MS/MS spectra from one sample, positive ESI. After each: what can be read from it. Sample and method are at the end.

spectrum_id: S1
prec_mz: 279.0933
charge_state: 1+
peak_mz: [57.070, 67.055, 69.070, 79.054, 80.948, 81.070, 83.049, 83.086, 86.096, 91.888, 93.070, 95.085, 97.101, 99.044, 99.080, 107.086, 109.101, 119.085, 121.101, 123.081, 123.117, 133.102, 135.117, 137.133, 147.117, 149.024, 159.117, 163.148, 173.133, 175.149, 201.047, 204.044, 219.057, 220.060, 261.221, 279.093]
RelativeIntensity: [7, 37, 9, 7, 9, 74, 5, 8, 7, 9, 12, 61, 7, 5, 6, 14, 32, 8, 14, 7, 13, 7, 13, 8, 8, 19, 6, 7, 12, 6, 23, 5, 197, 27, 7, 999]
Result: Ion formula C18H16OP+; adduct and structure open. Retention time: 4.2 min.

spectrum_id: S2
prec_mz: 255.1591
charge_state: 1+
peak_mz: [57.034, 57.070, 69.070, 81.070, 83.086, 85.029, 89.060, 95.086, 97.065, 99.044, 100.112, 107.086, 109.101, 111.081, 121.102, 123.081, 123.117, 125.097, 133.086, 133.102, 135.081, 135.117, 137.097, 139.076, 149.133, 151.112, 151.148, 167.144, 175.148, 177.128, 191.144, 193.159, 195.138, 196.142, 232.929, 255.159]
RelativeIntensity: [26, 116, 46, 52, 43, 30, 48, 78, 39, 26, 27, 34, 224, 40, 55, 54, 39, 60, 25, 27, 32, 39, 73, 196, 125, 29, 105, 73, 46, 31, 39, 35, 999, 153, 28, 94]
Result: Ion C14H23O4+, likely [M+H]+ of C14H22O4; structure open. Retention time: 4.2 min.
Annotated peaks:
  57.070 C4H9+ (C10H14O4 lost)
  69.070 C5H9+ (C9H14O4 lost)
  81.070 C6H9+ (C8H14O4 lost)
  83.086 C6H11+ (C8H12O4 lost)
  95.086 C7H11+ (C7H12O4 lost)
  109.101 C8H13+ (C6H10O4 lost)
  121.102 C9H13+ (C5H10O4 lost)
  123.081 C8H11O+ (C6H12O3 lost)
  125.097 C8H13O+ (C6H10O3 lost)
  137.097 C9H13O+ (C5H10O3 lost)
  139.076 C8H11O2+ (C6H12O2 lost)
  149.133 C11H17+ (C3H6O4 lost)
  151.148 C11H19+ (C3H4O4 lost)
  167.144 C11H19O+ (C3H4O3 lost)
  175.148 C13H19+ (CH4O4 lost)
  195.138 C12H19O2+ (C2H4O2 lost)
  255.159 C14H23O4+ (precursor)

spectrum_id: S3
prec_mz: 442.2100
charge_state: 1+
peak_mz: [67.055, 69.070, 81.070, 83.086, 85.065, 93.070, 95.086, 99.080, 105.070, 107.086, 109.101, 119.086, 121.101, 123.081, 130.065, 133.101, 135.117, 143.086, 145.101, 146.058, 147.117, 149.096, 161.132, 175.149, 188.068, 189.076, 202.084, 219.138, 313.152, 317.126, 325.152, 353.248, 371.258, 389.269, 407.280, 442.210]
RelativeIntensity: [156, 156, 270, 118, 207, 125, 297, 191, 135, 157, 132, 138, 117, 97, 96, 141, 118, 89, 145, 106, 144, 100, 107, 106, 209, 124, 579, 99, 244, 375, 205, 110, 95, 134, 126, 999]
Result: Ion C25H29N3NaO3+, likely [M+Na]+ of C25H29N3O3; structure open. Retention time: 4.2 min.
Annotated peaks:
  67.055 C5H7+
  69.070 C5H9+
  81.070 C6H9+
  83.086 C6H11+
  85.065 C5H9O+
  93.070 C7H9+
  95.086 C7H11+
  99.080 C6H11O+
  105.070 C8H9+
  107.086 C8H11+
  109.101 C8H13+
  119.086 C9H11+
  121.101 C9H13+
  123.081 C8H11O+
  130.065 C9H8N+
  133.101 C10H13+
  135.117 C10H15+
  143.086 C11H11+
  145.101 C11H13+
  146.058 C7H9NNaO+
  147.117 C11H15+
  149.096 C10H13O+
  161.132 C12H17+
  175.149 C13H19+
  188.068 C9H11NNaO2+
  189.076 C9H12NNaO2+•
  202.084 C10H13NNaO2+
  219.138 C14H19O2+
  313.152 C16H22N2NaO3+ (C9H7N lost)
  317.126 C18H18N2NaO2+ (C7H11NO lost)
  325.152 C17H22N2NaO3+ (C8H7N lost)
  442.210 C25H29N3NaO3+ (precursor)

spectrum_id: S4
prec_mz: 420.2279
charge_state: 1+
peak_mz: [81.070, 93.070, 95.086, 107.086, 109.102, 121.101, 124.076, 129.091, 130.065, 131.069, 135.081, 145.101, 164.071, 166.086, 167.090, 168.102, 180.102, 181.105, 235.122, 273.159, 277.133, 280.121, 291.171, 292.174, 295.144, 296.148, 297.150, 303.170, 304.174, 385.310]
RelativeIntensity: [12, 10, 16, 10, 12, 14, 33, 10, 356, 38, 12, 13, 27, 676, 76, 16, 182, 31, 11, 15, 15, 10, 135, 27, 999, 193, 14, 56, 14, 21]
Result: Best ion formula, uncertain: C25H30N3O3+. Retention time: 4.2 min.
Annotated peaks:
  130.065 C9H8N+
  166.086 C9H12NO2+
  180.102 C10H14NO2+
  291.171 C16H23N2O3+ (C9H7N lost)
  295.144 C18H19N2O2+ (C7H11NO lost)
  303.170 C17H23N2O3+ (C8H7N lost)

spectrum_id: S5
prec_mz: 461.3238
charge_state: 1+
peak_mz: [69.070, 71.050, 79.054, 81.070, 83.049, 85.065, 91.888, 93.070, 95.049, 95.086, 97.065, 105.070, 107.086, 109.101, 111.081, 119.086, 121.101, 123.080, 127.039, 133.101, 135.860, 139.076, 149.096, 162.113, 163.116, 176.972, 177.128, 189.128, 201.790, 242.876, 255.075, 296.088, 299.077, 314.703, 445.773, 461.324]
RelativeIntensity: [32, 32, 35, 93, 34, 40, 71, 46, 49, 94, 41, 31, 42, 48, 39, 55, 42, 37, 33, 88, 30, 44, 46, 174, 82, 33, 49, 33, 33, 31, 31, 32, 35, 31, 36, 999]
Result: Ion formula C26H46NaO5+; adduct and structure open. Likely class: Steroids and steroid derivatives. Another ion of the same compound would help confirm this. Retention time: 4.2 min.
Annotated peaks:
  69.070 C5H9+
  71.050 C4H7O+
  79.054 C6H7+
  81.070 C6H9+
  83.049 C5H7O+
  85.065 C5H9O+
  93.070 C7H9+
  95.049 C6H7O+
  95.086 C7H11+
  97.065 C6H9O+
  105.070 C8H9+
  107.086 C8H11+
  109.101 C8H13+
  111.081 C7H11O+
  119.086 C9H11+
  121.101 C9H13+
  123.080 C8H11O+
  127.039 C6H7O3+
  133.101 C10H13+
  139.076 C8H11O2+
  149.096 C10H13O+
  177.128 C12H17O+
  189.128 C13H17O+
  461.324 C26H46NaO5+ (precursor)

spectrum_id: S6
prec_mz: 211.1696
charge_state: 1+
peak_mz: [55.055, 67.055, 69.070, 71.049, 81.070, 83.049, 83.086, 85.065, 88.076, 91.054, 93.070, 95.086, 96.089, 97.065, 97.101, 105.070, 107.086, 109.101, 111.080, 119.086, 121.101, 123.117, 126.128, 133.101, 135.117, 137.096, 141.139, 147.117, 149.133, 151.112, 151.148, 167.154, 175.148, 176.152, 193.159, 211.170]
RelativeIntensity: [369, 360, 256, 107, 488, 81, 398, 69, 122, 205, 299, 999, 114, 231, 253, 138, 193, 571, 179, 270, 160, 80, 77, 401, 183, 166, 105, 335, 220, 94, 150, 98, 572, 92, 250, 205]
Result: Probably FA 13:1;O, C13H24O3, as [M+H-H2O]+. Retention time: 4.1 min.
Annotated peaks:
  55.055 C4H7+ (C9H16O2 lost)
  67.055 C5H7+ (C8H16O2 lost)
  69.070 C5H9+ (C8H14O2 lost)
  71.049 C4H7O+ (C9H16O lost)
  81.070 C6H9+ (C7H14O2 lost)
  83.049 C5H7O+ (C8H16O lost)
  83.086 C6H11+ (C7H12O2 lost)
  85.065 C5H9O+ (C8H14O lost)
  91.054 C7H7+ (C6H16O2 lost)
  93.070 C7H9+ (C6H14O2 lost)
  95.086 C7H11+ (C6H12O2 lost)
  97.065 C6H9O+ (C7H14O lost)
  97.101 C7H13+ (C6H10O2 lost)
  105.070 C8H9+ (C5H14O2 lost)
  107.086 C8H11+ (C5H12O2 lost)
  109.101 C8H13+ (C5H10O2 lost)
  111.080 C7H11O+ (C6H12O lost)
  121.101 C9H13+ (C4H10O2 lost)
  123.117 C9H15+ (C4H8O2 lost)
  133.101 C10H13+ (C3H10O2 lost)
  135.117 C10H15+ (C3H8O2 lost)
  137.096 C9H13O+ (C4H10O lost)
  147.117 C11H15+ (C2H8O2 lost)
  149.133 C11H17+ (C2H6O2 lost)
  151.112 C10H15O+ (C3H8O lost)
  151.148 C11H19+ (C2H4O2 lost)
  175.148 C13H19+ (2 H2O lost)
  193.159 C13H21O+ (H2O lost)
  211.170 C13H23O2+ (precursor)

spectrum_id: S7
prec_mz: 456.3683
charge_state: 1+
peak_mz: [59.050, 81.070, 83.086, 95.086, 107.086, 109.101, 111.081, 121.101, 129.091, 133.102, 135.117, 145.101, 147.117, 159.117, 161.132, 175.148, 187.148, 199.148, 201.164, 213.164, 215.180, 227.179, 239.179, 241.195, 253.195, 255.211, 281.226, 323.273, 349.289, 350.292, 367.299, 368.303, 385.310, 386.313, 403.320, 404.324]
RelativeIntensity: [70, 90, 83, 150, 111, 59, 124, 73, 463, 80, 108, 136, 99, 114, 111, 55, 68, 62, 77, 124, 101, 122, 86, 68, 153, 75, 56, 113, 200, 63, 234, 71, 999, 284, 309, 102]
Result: [M+NH4]+ of C26H46O5; a weak lead is CC(O)C(O)CCC(C)C1CCC2C3C(O)CC4CC(O)CCC4(C)C3CC(O)C12C or something close to it. Likely class: Steroids and steroid derivatives. Retention time: 4.2 min.
Candidates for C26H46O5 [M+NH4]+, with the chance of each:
  CC(O)C(O)CCC(C)C1CCC2C3C(O)CC4CC(O)CCC4(C)C3CC(O)C12C, p=0.22
  CC(CCC(O)CCO)C1CCC2C3C(O)CC4CC(O)CCC4(C)C3CC(O)C12C, p=0.13
  none of these, p=0.65
Annotated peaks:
  59.050 C3H7O+
  81.070 C6H9+
  83.086 C6H11+
  95.086 C7H11+
  107.086 C8H11+
  109.101 C8H13+
  111.081 C7H11O+
  121.101 C9H13+
  129.091 C7H13O2+
  133.102 C10H13+
  135.117 C10H15+
  145.101 C11H13+
  147.117 C11H15+
  159.117 C12H15+
  161.132 C12H17+
  175.148 C13H19+
  187.148 C14H19+
  199.148 C15H19+
  201.164 C15H21+
  213.164 C16H21+
  215.180 C16H23+
  227.179 C17H23+
  239.179 C18H23+
  241.195 C18H25+
  323.273 C24H35+ (C2H15NO5 lost)
  367.299 C26H39O+ (H11NO4 lost)
  385.310 C26H41O2+ (H9NO3 lost)
  403.320 C26H43O3+ (2 H2O + NH3 lost)

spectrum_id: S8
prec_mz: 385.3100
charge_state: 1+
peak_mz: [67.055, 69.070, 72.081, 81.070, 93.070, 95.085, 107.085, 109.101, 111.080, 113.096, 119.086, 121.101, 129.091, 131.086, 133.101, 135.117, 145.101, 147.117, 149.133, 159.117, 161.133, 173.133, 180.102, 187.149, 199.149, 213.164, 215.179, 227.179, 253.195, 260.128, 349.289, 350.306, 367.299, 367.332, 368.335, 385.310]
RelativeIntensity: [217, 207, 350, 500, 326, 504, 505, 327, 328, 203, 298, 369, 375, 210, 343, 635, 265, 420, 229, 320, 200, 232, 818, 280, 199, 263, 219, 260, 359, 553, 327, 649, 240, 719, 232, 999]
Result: Ion formula C26H41O2+; adduct and structure open. Likely class: Steroids and steroid derivatives. Retention time: 4.2 min.
Annotated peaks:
  67.055 C5H7+
  69.070 C5H9+
  81.070 C6H9+
  93.070 C7H9+
  95.085 C7H11+
  107.085 C8H11+
  109.101 C8H13+
  111.080 C7H11O+
  113.096 C7H13O+
  119.086 C9H11+
  121.101 C9H13+
  129.091 C7H13O2+
  131.086 C10H11+
  133.101 C10H13+
  135.117 C10H15+
  145.101 C11H13+
  147.117 C11H15+
  149.133 C11H17+
  159.117 C12H15+
  161.133 C12H17+
  173.133 C13H17+
  187.149 C14H19+ (C12H22O2 lost)
  199.149 C15H19+ (C11H22O2 lost)
  213.164 C16H21+ (C10H20O2 lost)
  215.179 C16H23+ (C10H18O2 lost)
  227.179 C17H23+ (C9H18O2 lost)
  253.195 C19H25+ (C7H16O2 lost)
  349.289 C26H37+ (2 H2O lost)
  367.299 C26H39O+ (H2O lost)
  385.310 C26H41O2+ (precursor)

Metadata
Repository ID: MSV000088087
